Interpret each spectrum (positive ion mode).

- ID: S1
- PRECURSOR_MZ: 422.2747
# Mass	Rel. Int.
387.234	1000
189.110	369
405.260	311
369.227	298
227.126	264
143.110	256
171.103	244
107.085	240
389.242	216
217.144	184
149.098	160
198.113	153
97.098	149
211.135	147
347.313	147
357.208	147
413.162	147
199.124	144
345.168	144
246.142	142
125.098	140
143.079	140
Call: Tentative composition C21H38F2NO5+. A better scan would help confirm this. Observed at 4.3 min.
Fragment ions: m/z 107.085 C8H11+ | m/z 149.098 C7H14FO2+ | m/z 171.103 C9H15O3+ | m/z 217.144 C11H21O4+ | m/z 227.126 C12H19O4+ | m/z 387.234 C21H33F2O4+

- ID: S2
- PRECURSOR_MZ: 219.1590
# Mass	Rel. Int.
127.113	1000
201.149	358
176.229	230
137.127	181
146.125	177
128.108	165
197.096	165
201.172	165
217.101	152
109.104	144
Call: Tentatively the lipid MG 8:0 (C11H22O4, [M+H]+). Observed at 4.3 min.

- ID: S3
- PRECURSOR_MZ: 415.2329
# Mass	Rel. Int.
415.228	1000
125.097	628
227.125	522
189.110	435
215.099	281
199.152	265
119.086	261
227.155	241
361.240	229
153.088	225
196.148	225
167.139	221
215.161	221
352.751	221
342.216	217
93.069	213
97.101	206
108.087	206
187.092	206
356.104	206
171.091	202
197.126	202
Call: Ion formula C21H35O8+; adduct and structure open. May be an in-source fragment. Much of the strong signal is not assigned to this ion. Observed at 4.4 min.

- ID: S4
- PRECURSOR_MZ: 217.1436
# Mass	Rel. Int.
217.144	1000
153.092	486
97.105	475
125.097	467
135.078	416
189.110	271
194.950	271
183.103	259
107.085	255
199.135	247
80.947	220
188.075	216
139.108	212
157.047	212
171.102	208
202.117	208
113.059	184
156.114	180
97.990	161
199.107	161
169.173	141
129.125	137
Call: C11H21O4+; most likely C11H20O4 as [M+H]+. No structure assigned. Observed at 4.5 min.

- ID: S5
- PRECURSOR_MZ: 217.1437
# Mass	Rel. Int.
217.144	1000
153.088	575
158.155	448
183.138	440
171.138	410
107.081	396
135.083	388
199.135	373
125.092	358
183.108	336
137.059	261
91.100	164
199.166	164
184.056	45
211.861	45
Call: Ion formula C11H21O4+; adduct and structure open. A better scan would help confirm this. Observed at 4.5 min.

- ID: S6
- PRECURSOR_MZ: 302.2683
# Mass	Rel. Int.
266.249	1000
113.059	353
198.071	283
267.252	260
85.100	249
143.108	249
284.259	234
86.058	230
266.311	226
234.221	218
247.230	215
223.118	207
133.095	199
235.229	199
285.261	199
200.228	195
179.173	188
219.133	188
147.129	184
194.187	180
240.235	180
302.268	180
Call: Tentative composition C17H36NO3+. Observed at 4.7 min.

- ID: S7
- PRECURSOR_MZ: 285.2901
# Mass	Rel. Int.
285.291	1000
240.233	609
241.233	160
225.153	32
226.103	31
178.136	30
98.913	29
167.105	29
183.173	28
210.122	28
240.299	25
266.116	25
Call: C17H37N2O+; most likely C17H36N2O as [M+H]+. No structure assigned. Observed at 4.8 min.
Chance of each structure for C17H36N2O [M+H]+: 0.18 N-[3-(Dimethylamino)propyl]dodecanamide, CCCCCCCCCCCC(=O)NCCCN(C)C | 0.82 something else
Fragment ions: m/z 183.173 C12H23O+ | m/z 240.233 C15H30NO+ | m/z 285.291 precursor

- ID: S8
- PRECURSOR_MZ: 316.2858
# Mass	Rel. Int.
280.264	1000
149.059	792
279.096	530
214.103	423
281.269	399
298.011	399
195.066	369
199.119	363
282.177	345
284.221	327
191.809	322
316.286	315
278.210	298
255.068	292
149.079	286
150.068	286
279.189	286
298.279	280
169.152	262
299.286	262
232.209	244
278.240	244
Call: Tentative composition C18H38NO3+. Much of the strong signal is not assigned to this ion. Observed at 4.9 min.

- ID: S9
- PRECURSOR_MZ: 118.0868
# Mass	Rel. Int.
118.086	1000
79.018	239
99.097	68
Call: Tentative composition C5H12NO2+. A better scan would help confirm this. Observed at 5.1 min.

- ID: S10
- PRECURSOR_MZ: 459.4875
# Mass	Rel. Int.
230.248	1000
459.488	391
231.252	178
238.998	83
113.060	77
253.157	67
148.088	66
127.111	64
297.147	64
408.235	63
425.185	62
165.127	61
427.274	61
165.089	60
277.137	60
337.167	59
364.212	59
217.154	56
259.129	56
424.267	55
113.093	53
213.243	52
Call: Tentative composition C28H63N2O2+. A better scan would help confirm this. Observed at 5.1 min.
Fragment ions: m/z 127.111 C8H15O+ | m/z 230.248 C14H32NO+ | m/z 459.488 precursor

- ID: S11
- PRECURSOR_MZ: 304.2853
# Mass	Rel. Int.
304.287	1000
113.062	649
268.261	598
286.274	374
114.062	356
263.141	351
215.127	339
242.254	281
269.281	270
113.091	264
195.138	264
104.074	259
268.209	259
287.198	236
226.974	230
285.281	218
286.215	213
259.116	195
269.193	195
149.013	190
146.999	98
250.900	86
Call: Tentative composition C17H38NO3+. A better scan would help confirm this. Much of the strong signal is not assigned to this ion. Observed at 5.2 min.

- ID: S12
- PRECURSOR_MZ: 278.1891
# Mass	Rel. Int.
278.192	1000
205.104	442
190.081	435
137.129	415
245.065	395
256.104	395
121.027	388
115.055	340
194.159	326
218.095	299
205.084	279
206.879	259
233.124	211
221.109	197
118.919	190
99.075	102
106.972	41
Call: Tentative composition C20H24N+. A better scan would help confirm this. Much of the strong signal is not assigned to this ion. Observed at 5.2 min.

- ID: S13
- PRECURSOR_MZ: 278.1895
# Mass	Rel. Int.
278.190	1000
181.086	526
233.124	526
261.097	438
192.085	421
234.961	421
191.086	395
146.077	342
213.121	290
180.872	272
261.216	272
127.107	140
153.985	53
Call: Tentative composition C20H24N+. A better scan would help confirm this. Much of the strong signal is not assigned to this ion. Observed at 5.3 min.

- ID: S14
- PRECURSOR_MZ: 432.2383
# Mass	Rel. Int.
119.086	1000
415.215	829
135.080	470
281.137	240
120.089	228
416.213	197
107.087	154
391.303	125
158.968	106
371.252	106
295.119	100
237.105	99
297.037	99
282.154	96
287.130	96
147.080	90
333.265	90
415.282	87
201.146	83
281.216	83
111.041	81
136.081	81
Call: Tentative composition C24H34NO6+. Observed at 5.4 min.
Fragment ions: m/z 119.086 C9H11+ | m/z 135.080 C9H11O+ | m/z 147.080 C10H11O+ | m/z 281.137 C15H21O5+ | m/z 295.119 C15H19O6+

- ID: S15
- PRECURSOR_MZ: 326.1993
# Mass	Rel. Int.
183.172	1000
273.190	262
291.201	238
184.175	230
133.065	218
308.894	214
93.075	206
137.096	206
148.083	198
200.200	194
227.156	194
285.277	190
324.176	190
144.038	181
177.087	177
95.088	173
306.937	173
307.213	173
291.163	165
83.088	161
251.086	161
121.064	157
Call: Tentative composition C14H32NO5S+. This ion alone may not settle the call. Much of the strong signal is not assigned to this ion. Observed at 5.4 min.

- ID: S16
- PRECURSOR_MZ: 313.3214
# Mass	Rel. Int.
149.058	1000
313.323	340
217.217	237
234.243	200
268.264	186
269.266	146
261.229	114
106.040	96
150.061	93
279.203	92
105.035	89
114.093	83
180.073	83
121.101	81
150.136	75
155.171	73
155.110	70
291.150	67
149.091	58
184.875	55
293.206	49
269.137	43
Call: Ion formula C19H41N2O+; adduct and structure open. A better scan would help confirm this. Much of the strong signal is not assigned to this ion. Observed at 5.5 min.

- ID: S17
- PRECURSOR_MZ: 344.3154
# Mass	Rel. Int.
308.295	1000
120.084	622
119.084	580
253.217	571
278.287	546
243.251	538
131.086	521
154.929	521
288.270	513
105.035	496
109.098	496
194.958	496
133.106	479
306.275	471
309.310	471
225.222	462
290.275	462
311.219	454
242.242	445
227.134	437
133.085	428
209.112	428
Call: Ion formula C20H42NO3+; adduct and structure open. Much of the strong signal is not assigned to this ion. Observed at 5.6 min.

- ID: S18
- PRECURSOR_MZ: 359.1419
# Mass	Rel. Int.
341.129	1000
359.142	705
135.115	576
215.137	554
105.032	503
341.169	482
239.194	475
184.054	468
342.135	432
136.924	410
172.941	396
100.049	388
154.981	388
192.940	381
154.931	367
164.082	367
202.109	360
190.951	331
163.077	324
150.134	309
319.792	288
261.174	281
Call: Neutral losses: H2O to 341.129. Fragments with one fitting formula: 100.049 C3H6N3O+. Observed at 5.6 min.

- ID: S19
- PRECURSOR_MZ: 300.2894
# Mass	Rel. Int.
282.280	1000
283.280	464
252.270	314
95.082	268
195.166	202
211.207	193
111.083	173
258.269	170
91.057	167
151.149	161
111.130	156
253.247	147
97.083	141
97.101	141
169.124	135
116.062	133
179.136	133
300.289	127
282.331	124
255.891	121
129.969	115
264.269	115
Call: C18H38NO2+; most likely C18H37NO2 as [M+H]+. No structure assigned. Much of the strong signal is not assigned to this ion. Observed at 5.7 min.

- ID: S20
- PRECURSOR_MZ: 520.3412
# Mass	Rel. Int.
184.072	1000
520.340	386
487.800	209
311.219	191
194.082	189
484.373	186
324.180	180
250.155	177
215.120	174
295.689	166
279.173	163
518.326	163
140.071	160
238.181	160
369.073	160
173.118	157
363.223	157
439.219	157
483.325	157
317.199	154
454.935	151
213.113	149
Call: Tentative composition C26H51NO7P+. Class: Glycerophospholipids. Observed at 5.7 min.
Fragment ions: m/z 140.071 C7H10NO2+ | m/z 173.118 C9H17O3+ | m/z 184.072 C5H15NO4P+ | m/z 194.082 C10H12NO3+ | m/z 213.113 C11H17O4+ | m/z 238.181 C14H24NO2+ | m/z 250.155 C11H25NO3P+ | m/z 311.219 C18H31O4+ | m/z 520.340 precursor

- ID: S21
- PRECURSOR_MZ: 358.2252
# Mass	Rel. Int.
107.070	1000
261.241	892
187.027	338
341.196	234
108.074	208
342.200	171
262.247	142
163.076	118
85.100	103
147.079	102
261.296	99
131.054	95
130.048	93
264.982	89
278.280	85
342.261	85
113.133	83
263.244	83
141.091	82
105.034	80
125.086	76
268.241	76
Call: [M+NH4]+ of C15H32O6S; a weak lead is 2-(2-undecoxyethoxy)ethyl hydrogen sulfate, CCCCCCCCCCCOCCOCCOS(=O)(=O)O or something close to it. Class: Organic sulfuric acids and derivatives. A better scan would help confirm this. Observed at 5.8 min.
Chance of each structure for C15H32O6S [M+NH4]+: 0.61 2-(2-undecoxyethoxy)ethyl hydrogen sulfate, CCCCCCCCCCCOCCOCCOS(=O)(=O)O | 0.39 something else
Fragment ions: m/z 85.100 C6H13+ | m/z 105.034 C7H5O+ | m/z 107.070 C4H11O3+ | m/z 113.133 C8H17+ | m/z 141.091 C8H13O2+ | m/z 147.079 C10H11O+ | m/z 163.076 C10H11O2+ | m/z 187.027 C4H11O6S+ | m/z 261.241 C15H33O3+ | m/z 341.196 C15H33O6S+

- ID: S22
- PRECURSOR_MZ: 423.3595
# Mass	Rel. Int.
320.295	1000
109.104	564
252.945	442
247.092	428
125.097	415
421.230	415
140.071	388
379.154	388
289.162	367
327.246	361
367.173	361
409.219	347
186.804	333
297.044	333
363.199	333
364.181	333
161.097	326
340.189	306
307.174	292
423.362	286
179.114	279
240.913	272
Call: Tentative composition C25H47N2O3+. A better scan would help confirm this. Much of the strong signal is not assigned to this ion. Observed at 5.8 min.

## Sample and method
Organism: Homo sapiens
MS platform: maXis
Study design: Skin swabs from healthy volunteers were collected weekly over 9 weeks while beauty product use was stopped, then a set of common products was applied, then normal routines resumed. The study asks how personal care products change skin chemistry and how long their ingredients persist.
Clinical group: healthy
Method: C18 positive ESI, maXis Q-TOF
Material: skin swab, Face
Treatment: personal products resumed
Time: week 9
Title: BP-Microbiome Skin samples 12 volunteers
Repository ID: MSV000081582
